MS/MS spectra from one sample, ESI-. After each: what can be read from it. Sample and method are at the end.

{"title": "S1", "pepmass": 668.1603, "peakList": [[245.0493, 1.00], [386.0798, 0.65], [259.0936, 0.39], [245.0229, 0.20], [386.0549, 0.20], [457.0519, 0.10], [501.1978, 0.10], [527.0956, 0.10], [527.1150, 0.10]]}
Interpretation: Tentative formulas, best first: C25H35NO18P- 0.28. Elutes at 349 s.

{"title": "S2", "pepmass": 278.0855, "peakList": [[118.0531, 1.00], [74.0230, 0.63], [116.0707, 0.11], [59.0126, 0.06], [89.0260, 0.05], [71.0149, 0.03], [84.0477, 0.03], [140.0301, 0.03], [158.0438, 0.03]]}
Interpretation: Small ions: 116.0707 C5H10NO2-, 59.0126 C2H3O2-. Elutes at 350 s.

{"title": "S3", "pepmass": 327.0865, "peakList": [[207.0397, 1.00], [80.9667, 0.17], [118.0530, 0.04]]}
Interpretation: Tentative formulas, best first: C10H19N2O8S- 0.48. Elutes at 351 s.

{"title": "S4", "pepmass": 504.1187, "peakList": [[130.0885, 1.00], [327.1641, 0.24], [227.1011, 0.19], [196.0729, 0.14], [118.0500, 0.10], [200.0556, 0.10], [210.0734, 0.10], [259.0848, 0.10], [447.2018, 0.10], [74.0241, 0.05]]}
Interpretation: Small ions: 130.0885 C6H12NO2-, 118.0500 C4H8NO3-. Elutes at 352 s.

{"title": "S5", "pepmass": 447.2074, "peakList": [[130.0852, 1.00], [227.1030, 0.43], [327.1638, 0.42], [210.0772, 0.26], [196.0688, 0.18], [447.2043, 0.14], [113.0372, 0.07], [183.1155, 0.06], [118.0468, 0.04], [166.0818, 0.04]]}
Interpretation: Likely formula C18H32N4O9 ([M-H]-, ion C18H31N4O9-). This scan alone may not settle the call. Estimated probability 0.92. Elutes at 352 s.
Peak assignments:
447.2043: precursor
327.1638: C13H27O9- loss of C5H4N4
227.1030: C10H15N2O4-
210.0772: C10H12NO4-
183.1155: C9H15N2O2-
166.0818: C4H12N3O4-
113.0372: C4H5N2O2-
Candidates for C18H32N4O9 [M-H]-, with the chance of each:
CC(=O)NC1C(NC(=O)CC(N)C(=O)NC(CC(C)C)C(=O)O)OC(CO)C(O)C1O (in silico), p=0.08
CCC(C)C(NC(=O)C(N)CC(=O)NC1OC(CO)C(O)C(O)C1NC(C)=O)C(=O)O (in silico), p=0.03
not listed, p=0.89

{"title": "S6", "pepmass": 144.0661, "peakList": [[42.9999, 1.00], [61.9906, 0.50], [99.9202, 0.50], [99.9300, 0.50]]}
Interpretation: Tentative composition C6H10NO3-. This ion alone may not settle the call. Much of the strong signal is not assigned to this ion. Elutes at 354 s.

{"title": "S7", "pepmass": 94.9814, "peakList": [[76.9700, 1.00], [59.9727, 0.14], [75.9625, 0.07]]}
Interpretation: Tentative composition CH3O3S-. This scan alone may not settle the call. Estimated probability 0.70. The spectrum may be mixed. Elutes at 356 s.
Peak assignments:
76.9700: CHO2S- loss of H2O

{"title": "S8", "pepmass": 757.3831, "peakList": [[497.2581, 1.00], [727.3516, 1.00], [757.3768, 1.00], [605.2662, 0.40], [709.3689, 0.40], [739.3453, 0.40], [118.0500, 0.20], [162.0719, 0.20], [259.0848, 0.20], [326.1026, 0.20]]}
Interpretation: Small ions: 118.0500 C4H8NO3-. Tentative formulas, best first: C42H53N4O9- 0.09; C47H53N2O7- 0.09. Elutes at 358 s.

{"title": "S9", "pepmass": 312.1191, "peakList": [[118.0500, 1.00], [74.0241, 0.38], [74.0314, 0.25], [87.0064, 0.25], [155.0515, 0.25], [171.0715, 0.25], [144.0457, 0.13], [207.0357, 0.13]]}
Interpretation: Small ions: 118.0500 C4H8NO3-, 74.0241 C2H4NO2-. Possible markers: 74.0241 (glycinate). The spectrum may be mixed. Elutes at 358 s.

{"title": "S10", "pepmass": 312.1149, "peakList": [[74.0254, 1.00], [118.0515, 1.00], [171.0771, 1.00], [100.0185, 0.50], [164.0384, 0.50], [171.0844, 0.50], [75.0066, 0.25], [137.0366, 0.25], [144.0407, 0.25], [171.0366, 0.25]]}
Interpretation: Small ions: 74.0254 C2H4NO2-. Possible markers: 74.0254 (glycinate). Elutes at 360 s.

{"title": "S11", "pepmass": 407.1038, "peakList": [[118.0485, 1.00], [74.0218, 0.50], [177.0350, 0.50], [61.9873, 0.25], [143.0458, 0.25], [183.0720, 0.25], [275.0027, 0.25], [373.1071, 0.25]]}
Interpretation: Tentative formulas, best first: C13H19N4O11- 0.09. Elutes at 364 s.

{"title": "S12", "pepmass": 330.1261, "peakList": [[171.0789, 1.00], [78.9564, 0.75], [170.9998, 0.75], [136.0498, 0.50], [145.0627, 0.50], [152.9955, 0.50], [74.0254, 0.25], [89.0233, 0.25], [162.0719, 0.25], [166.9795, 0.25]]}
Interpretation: Small ions: 89.0233 C3H5O3-, 74.0254 C2H4NO2-. Possible markers: 89.0233 (lactate), 74.0254 (glycinate). The spectrum may be mixed. Elutes at 365 s.

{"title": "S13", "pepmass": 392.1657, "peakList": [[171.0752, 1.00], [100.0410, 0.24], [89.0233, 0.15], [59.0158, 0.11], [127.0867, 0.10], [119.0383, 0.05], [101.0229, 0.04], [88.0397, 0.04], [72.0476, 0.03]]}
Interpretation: Likely formula C15H27N3O9 ([M-H]-, ion C15H26N3O9-). Much of the strong signal is not assigned to this ion. Elutes at 366 s.

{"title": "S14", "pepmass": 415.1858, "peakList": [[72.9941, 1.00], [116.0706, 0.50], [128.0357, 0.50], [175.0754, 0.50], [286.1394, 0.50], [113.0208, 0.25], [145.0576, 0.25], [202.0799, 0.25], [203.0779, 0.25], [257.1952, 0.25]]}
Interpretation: Small ions: 116.0706 C5H10NO2-, 72.9941 C2HO3-. Elutes at 367 s.

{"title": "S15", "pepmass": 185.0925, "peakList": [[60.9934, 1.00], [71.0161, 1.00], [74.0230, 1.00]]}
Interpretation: Tentative composition C8H13N2O3-. This ion alone may not settle the call. Much of the strong signal is not assigned to this ion. Elutes at 368 s.

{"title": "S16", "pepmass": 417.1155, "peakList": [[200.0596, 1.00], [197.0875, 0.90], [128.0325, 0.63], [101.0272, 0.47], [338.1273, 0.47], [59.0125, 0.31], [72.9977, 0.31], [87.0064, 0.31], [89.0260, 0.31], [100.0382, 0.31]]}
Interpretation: Small ions: 59.0125 C2H3O2-. Tentative formulas, best first: C20H22ClN4O2S- 0.09. Elutes at 368 s.

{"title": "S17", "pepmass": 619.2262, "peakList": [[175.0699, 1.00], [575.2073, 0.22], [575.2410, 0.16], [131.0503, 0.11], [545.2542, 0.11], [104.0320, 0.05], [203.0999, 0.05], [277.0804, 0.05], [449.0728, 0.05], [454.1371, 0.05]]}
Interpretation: Tentative composition C28H35N4O12-. This ion alone may not settle the call. Elutes at 368 s.

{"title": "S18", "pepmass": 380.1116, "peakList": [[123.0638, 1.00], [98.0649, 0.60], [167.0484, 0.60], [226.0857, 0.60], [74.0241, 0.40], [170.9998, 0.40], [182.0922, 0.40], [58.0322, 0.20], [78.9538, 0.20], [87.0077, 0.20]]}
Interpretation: Small ions: 87.0077 C3H3O3-, 74.0241 C2H4NO2-. Possible markers: 74.0241 (glycinate). Elutes at 371 s.

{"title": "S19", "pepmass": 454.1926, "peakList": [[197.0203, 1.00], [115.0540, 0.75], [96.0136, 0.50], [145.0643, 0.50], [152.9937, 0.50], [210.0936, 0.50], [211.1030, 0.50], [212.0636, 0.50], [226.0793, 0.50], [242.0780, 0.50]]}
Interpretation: Unknown. Elutes at 371 s.

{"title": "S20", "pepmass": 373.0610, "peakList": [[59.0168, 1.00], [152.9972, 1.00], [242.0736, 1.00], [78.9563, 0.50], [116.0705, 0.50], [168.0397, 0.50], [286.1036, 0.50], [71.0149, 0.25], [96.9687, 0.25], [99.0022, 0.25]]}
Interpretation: Small ions: 168.0397 C6H6N3O3-, 116.0705 C5H10NO2-, 71.0149 C3H3O2-. Tentative formulas, best first: C16H13ClF3N2O3- 0.13. The spectrum may be mixed. Elutes at 372 s.

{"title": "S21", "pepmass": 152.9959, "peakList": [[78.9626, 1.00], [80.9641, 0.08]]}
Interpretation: Composition C3H6O5P-; not identified further. This ion alone may not settle the call. Much of the strong signal is not assigned to this ion. Elutes at 372 s.

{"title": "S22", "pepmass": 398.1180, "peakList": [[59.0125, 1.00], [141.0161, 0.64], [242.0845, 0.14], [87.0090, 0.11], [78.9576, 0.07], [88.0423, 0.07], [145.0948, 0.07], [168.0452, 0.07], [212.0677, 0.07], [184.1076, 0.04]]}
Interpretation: Small ions: 87.0090 C3H3O3-, 59.0125 C2H3O2-. Elutes at 374 s.

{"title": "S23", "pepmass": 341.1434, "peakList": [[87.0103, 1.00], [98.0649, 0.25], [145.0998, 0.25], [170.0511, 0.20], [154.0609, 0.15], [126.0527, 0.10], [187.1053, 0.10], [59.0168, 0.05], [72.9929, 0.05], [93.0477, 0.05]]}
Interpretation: Small ions: 87.0103 C3H3O3-, 72.9929 C2HO3-. Elutes at 375 s.

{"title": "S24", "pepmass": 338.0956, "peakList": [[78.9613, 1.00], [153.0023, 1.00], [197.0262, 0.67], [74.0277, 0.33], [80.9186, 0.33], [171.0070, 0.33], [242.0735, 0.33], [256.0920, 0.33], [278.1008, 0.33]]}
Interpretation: Tentative composition C10H22NNaO8P-. This ion alone may not settle the call. Elutes at 376 s.

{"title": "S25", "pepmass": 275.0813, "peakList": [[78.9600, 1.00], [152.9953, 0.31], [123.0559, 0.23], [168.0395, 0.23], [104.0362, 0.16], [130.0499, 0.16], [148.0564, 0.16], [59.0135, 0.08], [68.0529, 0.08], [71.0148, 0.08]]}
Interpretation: Small ions: 71.0148 C3H3O2-, 59.0135 C2H3O2-. Elutes at 376 s.

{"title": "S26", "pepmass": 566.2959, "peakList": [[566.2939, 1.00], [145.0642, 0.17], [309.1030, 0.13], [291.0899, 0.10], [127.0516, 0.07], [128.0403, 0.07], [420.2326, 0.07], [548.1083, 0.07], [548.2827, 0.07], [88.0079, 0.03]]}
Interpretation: Precursor loses H2O to 548.2827. Elutes at 377 s.

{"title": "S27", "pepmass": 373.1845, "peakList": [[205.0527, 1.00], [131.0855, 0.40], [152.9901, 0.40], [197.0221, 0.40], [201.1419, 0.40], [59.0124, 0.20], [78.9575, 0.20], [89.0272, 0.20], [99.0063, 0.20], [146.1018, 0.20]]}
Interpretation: Small ions: 59.0124 C2H3O2-. The spectrum may be mixed. Elutes at 377 s.

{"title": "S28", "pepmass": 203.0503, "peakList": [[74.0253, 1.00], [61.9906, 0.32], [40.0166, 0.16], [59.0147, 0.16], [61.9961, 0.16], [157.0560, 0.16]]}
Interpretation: Composition C7H11N2O3S-; not identified further. This scan alone may not settle the call. Estimated probability 0.98. Elutes at 378 s.
Peak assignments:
74.0253: C2H4NO2- loss of C5H7NOS
59.0147: C2H3O2- loss of C5H8N2OS

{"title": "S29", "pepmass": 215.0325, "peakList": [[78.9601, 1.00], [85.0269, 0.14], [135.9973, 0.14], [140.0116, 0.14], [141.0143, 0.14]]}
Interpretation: Tentative composition C5H12O7P-. Estimated probability 0.67. Elutes at 381 s.
Peak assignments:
78.9601: O3P- loss of C5H12O4
Candidates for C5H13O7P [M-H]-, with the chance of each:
2,3-dihydroxypropyl 2-hydroxyethyl hydrogen phosphate, O=P(O)(OCCO)OCC(O)CO, p=0.09
[2-hydroxy-3-(2-hydroxyethoxy)propyl] dihydrogen phosphate, O=P(O)(O)OCC(O)COCCO, p=0.05
2-C-Methylerythritol 4-phosphate, CC(O)(CO)C(O)COP(=O)(O)O, p=0.04
not listed, p=0.82

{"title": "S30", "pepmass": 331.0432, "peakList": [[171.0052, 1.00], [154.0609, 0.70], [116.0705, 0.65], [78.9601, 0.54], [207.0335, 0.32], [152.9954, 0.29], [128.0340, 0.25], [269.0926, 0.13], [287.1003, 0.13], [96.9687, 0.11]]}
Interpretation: Small ions: 116.0705 C5H10NO2-. Tentative formulas, best first: C10H12N4O7P- 0.11. Elutes at 381 s.

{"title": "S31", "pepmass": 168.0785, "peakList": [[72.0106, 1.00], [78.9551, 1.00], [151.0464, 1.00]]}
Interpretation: Composition C7H10N3O2-; not identified further. This scan alone may not settle the call. Much of the strong signal is not assigned to this ion. Elutes at 381 s.

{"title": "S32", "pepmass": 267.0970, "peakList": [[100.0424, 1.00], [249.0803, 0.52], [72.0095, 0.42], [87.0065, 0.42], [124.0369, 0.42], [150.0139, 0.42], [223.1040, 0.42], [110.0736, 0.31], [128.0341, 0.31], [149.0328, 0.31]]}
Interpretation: Composition C10H16N2NaO5-; not identified further. This ion alone may not settle the call. Estimated probability 0.96. Elutes at 382 s.
Peak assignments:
223.1040: C9H16N2NaO3- loss of CO2
149.0328: C5H6N2NaO2- loss of C5H10O3
124.0369: C4H7NNaO2- loss of C6H9NO3
87.0065: CH4NaO3- loss of C9H12N2O2
72.0095: C2H2NO2- loss of C8H14NNaO3

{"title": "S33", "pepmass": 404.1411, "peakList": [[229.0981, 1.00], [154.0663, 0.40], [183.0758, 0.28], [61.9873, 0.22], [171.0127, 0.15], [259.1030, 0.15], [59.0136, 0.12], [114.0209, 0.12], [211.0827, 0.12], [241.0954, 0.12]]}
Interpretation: Small ions: 114.0209 C4H4NO3-, 59.0136 C2H3O2-. Elutes at 382 s.

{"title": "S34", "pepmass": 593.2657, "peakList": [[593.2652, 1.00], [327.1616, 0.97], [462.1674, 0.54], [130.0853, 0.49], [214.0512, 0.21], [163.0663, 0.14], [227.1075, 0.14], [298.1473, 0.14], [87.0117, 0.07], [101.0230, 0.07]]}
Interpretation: Tentative formulas, best first: C28H41N4O8S- 0.24. Elutes at 382 s.

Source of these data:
Source: Homo sapiens
Mass spectrometer: ABI Sciex 6600 TripleTOF
Preparation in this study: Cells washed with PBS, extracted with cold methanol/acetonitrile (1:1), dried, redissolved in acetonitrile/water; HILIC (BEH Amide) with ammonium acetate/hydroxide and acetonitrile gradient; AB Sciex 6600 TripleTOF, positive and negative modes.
This injection: strain: PLC/PRF/5 (PLC) hepatocellular carcinoma cell line; material: Cultured cells; genotype: wild type; chromatography: HILIC; ACQUITY UPLC BEH Amide (100 x 2.1mm,1.7um)
Dataset: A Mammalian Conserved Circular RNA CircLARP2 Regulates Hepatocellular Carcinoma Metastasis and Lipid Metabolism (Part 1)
